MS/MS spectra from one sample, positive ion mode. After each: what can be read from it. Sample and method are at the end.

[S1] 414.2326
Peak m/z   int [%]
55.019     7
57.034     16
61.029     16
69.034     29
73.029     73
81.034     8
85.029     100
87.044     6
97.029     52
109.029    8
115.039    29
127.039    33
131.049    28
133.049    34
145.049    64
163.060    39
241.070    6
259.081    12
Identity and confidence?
[M+NH4]+ of C17H32O10; a weak lead is hexyl 6-O-pentopyranosylhexopyranoside, CCCCCCOC1OC(COC2OCC(O)C(O)C2O)C(O)C(O)C1O or something close to it. CE 27.5.
Chance of each structure for C17H32O10 [M+NH4]+: hexyl 6-O-pentopyranosylhexopyranoside, CCCCCCOC1OC(COC2OCC(O)C(O)C2O)C(O)C(O)C1O, p=61% | 1-Hexanol arabinosylglucoside, CCCCCCOC1OC(COC2OC(CO)C(O)C2O)C(O)C(O)C1O, p=3% | not listed, p=36%
Annotated peaks: m/z 55.019 C3H3O+ | m/z 57.034 C3H5O+ | m/z 61.029 C2H5O2+ | m/z 69.034 C4H5O+ | m/z 73.029 C3H5O2+ | m/z 81.034 C5H5O+ | m/z 85.029 C4H5O2+ | m/z 87.044 C4H7O2+ | m/z 97.029 C5H5O2+ | m/z 109.029 C6H5O2+ | m/z 115.039 C5H7O3+ | m/z 127.039 C6H7O3+ | m/z 131.049 C9H7O+ | m/z 133.049 C5H9O4+ | m/z 145.049 C6H9O4+ | m/z 163.060 C6H11O5+

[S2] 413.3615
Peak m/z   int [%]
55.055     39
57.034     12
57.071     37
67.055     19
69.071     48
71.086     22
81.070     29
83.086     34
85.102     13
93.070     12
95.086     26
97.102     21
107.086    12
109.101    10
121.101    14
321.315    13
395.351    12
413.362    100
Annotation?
The ion is C25H49O4+. CE 27.5.
Annotated peaks: m/z 55.055 C4H7+ | m/z 57.034 C3H5O+ | m/z 57.071 C4H9+ | m/z 67.055 C5H7+ | m/z 69.071 C5H9+ | m/z 71.086 C5H11+ | m/z 81.070 C6H9+ | m/z 83.086 C6H11+ | m/z 85.102 C6H13+ | m/z 93.070 C7H9+ | m/z 95.086 C7H11+ | m/z 97.102 C7H13+ | m/z 107.086 C8H11+ | m/z 109.101 C8H13+ | m/z 121.101 C9H13+ | m/z 321.315 C22H41O+ loss of C3H8O3 | m/z 395.351 C25H47O3+ loss of H2O | m/z 413.362 C25H49O4+ precursor

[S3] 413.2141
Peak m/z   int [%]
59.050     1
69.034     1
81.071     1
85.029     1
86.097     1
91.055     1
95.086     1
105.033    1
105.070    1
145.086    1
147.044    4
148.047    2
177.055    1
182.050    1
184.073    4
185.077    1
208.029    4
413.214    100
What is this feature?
Low-mass fragments fit 145.086 C7H13O3+, 105.070 C8H9+, 95.086 C7H11+, 91.055 C7H7+, 86.097 C5H12N+, 85.029 C4H5O2+, 81.071 C6H9+, 69.034 C4H5O+. Commonly read as 91.055 (benzyl or tropylium), though other structures fit. CE 27.5.

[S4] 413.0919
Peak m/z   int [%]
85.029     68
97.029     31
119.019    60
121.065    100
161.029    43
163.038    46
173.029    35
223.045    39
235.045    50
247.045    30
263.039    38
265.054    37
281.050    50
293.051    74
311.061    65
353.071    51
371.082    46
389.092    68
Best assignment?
Precursor loses C2H2O to 371.082, C2H4O2 to 353.071, C5H8O4 to 281.050. Low-mass fragments fit 121.065 C8H9O+, 97.029 C5H5O2+, 85.029 C4H5O2+. CE 27.5.

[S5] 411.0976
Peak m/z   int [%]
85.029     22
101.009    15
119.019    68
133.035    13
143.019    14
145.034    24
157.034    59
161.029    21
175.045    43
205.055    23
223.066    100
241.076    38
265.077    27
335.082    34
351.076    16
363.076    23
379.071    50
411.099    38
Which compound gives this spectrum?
Precursor loses CH4O to 379.071. Low-mass fragments fit 85.029 C4H5O2+. CE 27.5.

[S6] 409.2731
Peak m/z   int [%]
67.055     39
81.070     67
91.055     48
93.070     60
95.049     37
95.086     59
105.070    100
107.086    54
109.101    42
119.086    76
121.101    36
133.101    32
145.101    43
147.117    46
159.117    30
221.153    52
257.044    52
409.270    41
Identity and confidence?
Ion C27H37O3+, likely [M+H]+ of C27H36O3; structure open. CE 27.5.
Chance of each structure for C27H36O3 [M+H]+: Apo-10'-violaxanthal, CC(C=CC=O)=CC=CC=C(C)C=CC=C(C)C=CC12OC1(C)CC(O)CC2(C)C, p=22% | CC(C=CC=O)=CC=CC=C(C)C=CC=C(C)C1C=C2C(C)(C)CC(O)CC2(C)O1 (in silico), p=5% | CC(=O)CCCC(C)(C)C(=O)C=CC(C)=CC=CC(C)=CC=CC=C(C)C=CC=O, p=3% | not listed, p=70%
Annotated peaks: m/z 67.055 C5H7+ | m/z 81.070 C6H9+ | m/z 91.055 C7H7+ | m/z 93.070 C7H9+ | m/z 95.049 C6H7O+ | m/z 95.086 C7H11+ | m/z 105.070 C8H9+ | m/z 107.086 C8H11+ | m/z 109.101 C8H13+ | m/z 119.086 C9H11+ | m/z 121.101 C9H13+ | m/z 133.101 C10H13+ | m/z 145.101 C11H13+ | m/z 147.117 C11H15+ | m/z 159.117 C12H15+ | m/z 221.153 C14H21O2+ loss of C13H16O | m/z 409.270 C27H37O3+ precursor

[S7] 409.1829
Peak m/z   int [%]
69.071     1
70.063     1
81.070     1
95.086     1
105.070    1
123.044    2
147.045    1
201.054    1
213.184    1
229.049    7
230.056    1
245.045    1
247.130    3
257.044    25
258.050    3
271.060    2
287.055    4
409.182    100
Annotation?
Ion formula probably C19H30NaO8+. The call may need more than this one scan. CE 27.5.

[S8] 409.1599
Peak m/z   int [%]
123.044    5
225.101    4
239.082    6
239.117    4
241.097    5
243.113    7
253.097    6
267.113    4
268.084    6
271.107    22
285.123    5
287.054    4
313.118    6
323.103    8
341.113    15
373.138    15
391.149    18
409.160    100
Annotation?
Ion formula probably C19H25N2O8+. CE 27.5.
Annotated peaks: m/z 123.044 C7H7O2+ | m/z 239.117 C15H15N2O+ loss of C4H10O7 | m/z 241.097 C14H13N2O2+ loss of C5H12O6 | m/z 243.113 C14H15N2O2+ loss of C5H10O6 | m/z 267.113 C16H15N2O2+ loss of C3H10O6 | m/z 271.107 C15H15N2O3+ loss of C4H10O5 | m/z 285.123 C16H17N2O3+ loss of C3H8O5 | m/z 313.118 C17H17N2O4+ loss of C2H8O4 | m/z 323.103 C18H15N2O4+ loss of CH10O4 | m/z 341.113 C18H17N2O5+ loss of CH8O3 | m/z 373.138 C19H21N2O6+ loss of 2 H2O | m/z 391.149 C19H23N2O7+ loss of H2O | m/z 409.160 C19H25N2O8+ precursor

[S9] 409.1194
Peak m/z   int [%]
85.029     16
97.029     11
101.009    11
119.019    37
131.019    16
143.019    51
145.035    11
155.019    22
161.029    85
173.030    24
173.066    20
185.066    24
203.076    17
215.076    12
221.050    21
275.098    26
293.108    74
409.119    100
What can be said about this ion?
Low-mass fragments fit 97.029 C5H5O2+, 85.029 C4H5O2+. Ranked ion formulas (unconfirmed): C20H20F3N2O2S+ (87% of fragment height). CE 27.5.

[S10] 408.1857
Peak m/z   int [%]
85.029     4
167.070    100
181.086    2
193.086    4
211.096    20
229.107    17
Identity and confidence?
[M+NH4]+ of C17H26O10; a weak lead is COc1cc(CC(O)CO)cc(OC)c1OC1OC(CO)C(O)C(O)C1O or something close to it. CE 27.5.
Chance of each structure for C17H26O10 [M+NH4]+: COc1cc(CC(O)CO)cc(OC)c1OC1OC(CO)C(O)C(O)C1O, p=53% | Todatriol glucoside, COc1cc(CC(O)COC2OC(CO)C(O)C(O)C2O)cc(O)c1OC, p=10% | COc1cc(CC(O)COC2OC(CO)C(O)C(O)C2O)cc(OC)c1O, p=6% | not listed, p=31%
Annotated peaks: m/z 85.029 C4H5O2+ | m/z 167.070 C9H11O3+ | m/z 193.086 C11H13O3+ | m/z 211.096 C11H15O4+ loss of C6H15NO6 | m/z 229.107 C11H17O5+ loss of C6H13NO5

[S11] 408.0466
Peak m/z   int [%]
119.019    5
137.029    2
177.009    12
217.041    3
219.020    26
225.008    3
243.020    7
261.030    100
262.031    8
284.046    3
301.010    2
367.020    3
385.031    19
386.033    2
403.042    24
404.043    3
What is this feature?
Unknown. CE 27.5.

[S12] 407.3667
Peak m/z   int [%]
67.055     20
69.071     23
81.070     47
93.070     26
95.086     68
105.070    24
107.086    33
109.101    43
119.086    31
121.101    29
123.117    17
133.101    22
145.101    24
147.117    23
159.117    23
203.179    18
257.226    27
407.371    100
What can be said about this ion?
Ranked ion formulas (unconfirmed): C30H47+ (95% of fragment height). Assuming C30H47+: fragments: 257.226 C19H29+, 203.179 C15H23+, 159.117 C12H15+, 147.117 C11H15+, 145.101 C11H13+, 133.101 C10H13+, 123.117 C9H15+, 121.101 C9H13+, 119.086 C9H11+, 109.101 C8H13+, 107.086 C8H11+, 105.070 C8H9+, 95.086 C7H11+, 93.070 C7H9+, 81.070 C6H9+, 69.071 C5H9+, 67.055 C5H7+. CE 27.5.

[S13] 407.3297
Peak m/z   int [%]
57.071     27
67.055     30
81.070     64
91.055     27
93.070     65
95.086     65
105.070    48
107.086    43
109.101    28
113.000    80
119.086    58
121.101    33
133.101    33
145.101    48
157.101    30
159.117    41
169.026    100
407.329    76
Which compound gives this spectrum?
Ion formula probably C29H43O+. CE 27.5.
Annotated peaks: m/z 57.071 C4H9+ | m/z 67.055 C5H7+ | m/z 81.070 C6H9+ | m/z 91.055 C7H7+ | m/z 93.070 C7H9+ | m/z 95.086 C7H11+ | m/z 105.070 C8H9+ | m/z 107.086 C8H11+ | m/z 109.101 C8H13+ | m/z 119.086 C9H11+ | m/z 121.101 C9H13+ | m/z 133.101 C10H13+ | m/z 145.101 C11H13+ | m/z 157.101 C12H13+ | m/z 159.117 C12H15+ | m/z 407.329 C29H43O+ precursor

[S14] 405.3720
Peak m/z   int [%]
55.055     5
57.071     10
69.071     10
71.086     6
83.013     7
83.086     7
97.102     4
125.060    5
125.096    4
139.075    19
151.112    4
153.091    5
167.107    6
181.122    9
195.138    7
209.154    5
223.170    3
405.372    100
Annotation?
Low-mass fragments fit 151.112 C10H15O+, 125.096 C8H13O+, 125.060 C7H9O2+, 97.102 C7H13+, 83.086 C6H11+, 83.013 C4H3O2+, 71.086 C5H11+, 69.071 C5H9+. CE 27.5.

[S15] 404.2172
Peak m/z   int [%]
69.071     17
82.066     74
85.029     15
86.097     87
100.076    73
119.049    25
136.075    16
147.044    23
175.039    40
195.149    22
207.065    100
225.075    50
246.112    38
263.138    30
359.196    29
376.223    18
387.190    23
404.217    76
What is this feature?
Ion C21H30N3O5+, likely [M+H]+ of C21H29N3O5; structure open. CE 27.5.
Annotated peaks: m/z 69.071 C5H9+ | m/z 82.066 C5H8N+ | m/z 85.029 C4H5O2+ | m/z 86.097 C5H12N+ | m/z 100.076 C5H10NO+ | m/z 119.049 C8H7O+ | m/z 136.075 C8H10NO+ | m/z 147.044 C9H7O2+ | m/z 175.039 C10H7O3+ | m/z 195.149 C11H19N2O+ | m/z 207.065 C11H11O4+ loss of C10H19N3O | m/z 225.075 C11H13O5+ loss of C10H17N3 | m/z 246.112 C14H16NO3+ loss of C7H14N2O2 | m/z 263.138 C14H19N2O3+ loss of C7H11NO2 | m/z 359.196 C20H27N2O4+ loss of CH3NO | m/z 376.223 C20H30N3O4+ loss of CO | m/z 387.190 C21H27N2O5+ loss of NH3 | m/z 404.217 C21H30N3O5+ precursor

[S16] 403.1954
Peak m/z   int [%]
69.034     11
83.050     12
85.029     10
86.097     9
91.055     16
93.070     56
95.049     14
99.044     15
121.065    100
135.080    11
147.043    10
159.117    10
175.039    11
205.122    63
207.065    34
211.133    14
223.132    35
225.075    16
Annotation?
Ion C19H31O9+, likely [M+H]+ of C19H30O9; structure open. CE 27.5.
Annotated peaks: m/z 69.034 C4H5O+ | m/z 83.050 C5H7O+ | m/z 85.029 C4H5O2+ | m/z 91.055 C7H7+ | m/z 93.070 C7H9+ | m/z 95.049 C6H7O+ | m/z 99.044 C5H7O2+ | m/z 121.065 C8H9O+ | m/z 135.080 C9H11O+ | m/z 147.043 C9H7O2+ | m/z 159.117 C12H15+ | m/z 175.039 C10H7O3+ | m/z 205.122 C13H17O2+ loss of C6H14O7 | m/z 207.065 C11H11O4+ loss of C8H20O5 | m/z 211.133 C12H19O3+ loss of C7H12O6 | m/z 223.132 C13H19O3+ loss of C6H12O6 | m/z 225.075 C11H13O5+ loss of C8H18O4

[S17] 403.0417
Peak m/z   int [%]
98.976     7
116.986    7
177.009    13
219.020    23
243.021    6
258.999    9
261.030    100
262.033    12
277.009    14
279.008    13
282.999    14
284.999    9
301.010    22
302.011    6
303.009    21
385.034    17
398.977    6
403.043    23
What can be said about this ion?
Not annotated. CE 27.5.

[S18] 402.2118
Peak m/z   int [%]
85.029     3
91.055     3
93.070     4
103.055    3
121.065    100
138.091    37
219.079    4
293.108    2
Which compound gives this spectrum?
Ranked ion formulas (unconfirmed): C19H32NO8+ (78% of fragment height). If right, neutral C19H28O8, [M+NH4]+. Assuming C19H32NO8+: peaks explained: 121.065 C8H9O+, 93.070 C7H9+. CE 27.5.

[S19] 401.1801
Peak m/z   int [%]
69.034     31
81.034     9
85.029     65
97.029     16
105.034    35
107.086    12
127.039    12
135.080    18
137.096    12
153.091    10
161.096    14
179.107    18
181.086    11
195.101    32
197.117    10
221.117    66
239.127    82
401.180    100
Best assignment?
Ion C19H29O9+, likely [M+H]+ of C19H28O9; structure open. CE 27.5.
Annotated peaks: m/z 69.034 C4H5O+ | m/z 81.034 C5H5O+ | m/z 85.029 C4H5O2+ | m/z 97.029 C5H5O2+ | m/z 105.034 C7H5O+ | m/z 107.086 C8H11+ | m/z 127.039 C6H7O3+ | m/z 135.080 C9H11O+ | m/z 137.096 C9H13O+ | m/z 153.091 C9H13O2+ | m/z 161.096 C11H13O+ | m/z 179.107 C11H15O2+ | m/z 181.086 C10H13O3+ | m/z 195.101 C11H15O3+ | m/z 197.117 C11H17O3+ | m/z 221.117 C13H17O3+ loss of C6H12O6 | m/z 239.127 C13H19O4+ loss of C6H10O5 | m/z 401.180 C19H29O9+ precursor

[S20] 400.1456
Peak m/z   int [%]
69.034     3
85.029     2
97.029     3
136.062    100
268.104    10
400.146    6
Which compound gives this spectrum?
[M+H]+ of C15H21N5O8; a weak lead is Nc1ncnc2c1ncn2C1OC(COC2OC(CO)C(O)C2O)C(O)C1O or something close to it. Likely class: Purine nucleosides. CE 27.5.
Chance of each structure for C15H21N5O8 [M+H]+: Nc1ncnc2c1ncn2C1OC(COC2OC(CO)C(O)C2O)C(O)C1O, p=34% | Nc1ncnc2c1ncn2C1OC(CO)C(OC2OC(CO)C(O)C2O)C1O, p=18% | Nc1ncnc2c1ncn2C1OC(CO)C(O)C1OC1OC(CO)C(O)C1O, p=11% | Nc1ncnc2c1ncn2C1OC(COC2OCC(O)C(O)C2O)C(O)C1O, p=4% | OCC1OC(Nc2ncnc3c2ncn3C2OC(CO)C(O)C2O)C(O)C1O, p=4% | not listed, p=29%
Annotated peaks: m/z 136.062 C5H6N5+ | m/z 268.104 C10H14N5O4+ loss of C5H8O4 | m/z 400.146 C15H22N5O8+ precursor

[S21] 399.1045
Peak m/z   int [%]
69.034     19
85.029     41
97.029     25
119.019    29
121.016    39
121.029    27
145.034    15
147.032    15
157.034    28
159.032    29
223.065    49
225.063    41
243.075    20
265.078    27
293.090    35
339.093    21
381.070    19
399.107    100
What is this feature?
Low-mass fragments fit 97.029 C5H5O2+, 85.029 C4H5O2+. CE 27.5.

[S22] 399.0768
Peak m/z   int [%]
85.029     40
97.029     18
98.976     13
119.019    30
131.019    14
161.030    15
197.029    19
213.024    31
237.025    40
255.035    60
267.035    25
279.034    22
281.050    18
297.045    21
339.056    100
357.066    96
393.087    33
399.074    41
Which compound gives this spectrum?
Precursor loses C2H2O to 357.066, C2H4O2 to 339.056, C5H8O4 to 267.035, C6H10O5 to 237.025. Low-mass fragments fit 97.029 C5H5O2+, 85.029 C4H5O2+. CE 27.5.

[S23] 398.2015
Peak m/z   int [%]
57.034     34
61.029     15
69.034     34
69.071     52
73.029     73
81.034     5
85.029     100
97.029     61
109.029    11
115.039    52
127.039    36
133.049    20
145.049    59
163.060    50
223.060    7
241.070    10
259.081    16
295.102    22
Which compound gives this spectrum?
[M+NH4]+ of C16H28O10; a weak lead is C=C(C)CCOC1OC(COC2OCC(O)C(O)C2O)C(O)C(O)C1O or something close to it. Likely class: Fatty Acyls. CE 27.5.
Annotated peaks: m/z 57.034 C3H5O+ | m/z 61.029 C2H5O2+ | m/z 69.034 C4H5O+ | m/z 69.071 C5H9+ | m/z 73.029 C3H5O2+ | m/z 81.034 C5H5O+ | m/z 85.029 C4H5O2+ | m/z 97.029 C5H5O2+ | m/z 109.029 C6H5O2+ | m/z 115.039 C5H7O3+ | m/z 127.039 C6H7O3+ | m/z 133.049 C5H9O4+ | m/z 145.049 C6H9O4+ | m/z 163.060 C6H11O5+ | m/z 295.102 C11H19O9+ loss of C5H13NO

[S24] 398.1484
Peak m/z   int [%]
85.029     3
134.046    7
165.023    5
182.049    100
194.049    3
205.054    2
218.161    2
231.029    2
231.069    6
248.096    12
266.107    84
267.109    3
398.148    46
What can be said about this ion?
Tentatively 2-Methylthioribosyl-trans-zeatin, CSc1nc(NCC=C(C)CO)c2ncn(C3OC(CO)C(O)C3O)c2n1 (C16H23N5O5S, [M+H]+). CE 27.5.
Chance of each structure for C16H23N5O5S [M+H]+: 2-Methylthioribosyl-trans-zeatin, CSc1nc(NCC=C(C)CO)c2ncn(C3OC(CO)C(O)C3O)c2n1, p=69% | not listed, p=31%
Annotated peaks: m/z 134.046 C5H4N5+ | m/z 165.023 C6H5N4S+ | m/z 266.107 C11H16N5OS+ loss of C5H8O4 | m/z 398.148 C16H24N5O5S+ precursor

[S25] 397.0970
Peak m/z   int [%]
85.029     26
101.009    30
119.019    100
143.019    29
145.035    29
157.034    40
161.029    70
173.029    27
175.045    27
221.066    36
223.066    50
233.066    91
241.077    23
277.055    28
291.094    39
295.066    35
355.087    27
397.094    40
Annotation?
Precursor loses C2H2O to 355.087, C6H8O6 to 221.066. Low-mass fragments fit 85.029 C4H5O2+. CE 27.5.
